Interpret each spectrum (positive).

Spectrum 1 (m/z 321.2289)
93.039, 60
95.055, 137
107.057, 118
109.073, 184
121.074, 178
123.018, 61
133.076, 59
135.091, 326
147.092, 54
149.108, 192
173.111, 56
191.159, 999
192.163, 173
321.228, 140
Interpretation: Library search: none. No confident formula. Low-mass fragments fit 147.092 C9H11N2+, 135.091 C8H11N2+, 133.076 C8H9N2+. tR 5.6 min.

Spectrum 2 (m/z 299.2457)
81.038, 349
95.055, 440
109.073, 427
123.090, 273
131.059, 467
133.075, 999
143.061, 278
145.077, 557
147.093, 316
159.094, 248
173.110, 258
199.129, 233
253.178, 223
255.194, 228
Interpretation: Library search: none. No confident formula. Low-mass fragments fit 133.075 C8H9N2+. tR 5.6 min.

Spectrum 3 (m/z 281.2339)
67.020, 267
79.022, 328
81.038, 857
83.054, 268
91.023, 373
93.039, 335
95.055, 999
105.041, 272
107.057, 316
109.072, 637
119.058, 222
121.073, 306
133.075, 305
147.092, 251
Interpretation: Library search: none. No confident formula. tR 5.6 min.

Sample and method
Source: Asterophora lycoperdoides
Instrument: impact HD
Study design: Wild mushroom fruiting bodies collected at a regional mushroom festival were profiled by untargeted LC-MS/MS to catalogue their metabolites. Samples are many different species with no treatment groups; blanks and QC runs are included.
Material: mushroom fruiting body tissue
Extract: methanol
Setting: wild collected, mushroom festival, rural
Data set: Mount Pisgah Mushrooms 2019 Samples
Tags: Mushrooms, Mount Pisgah
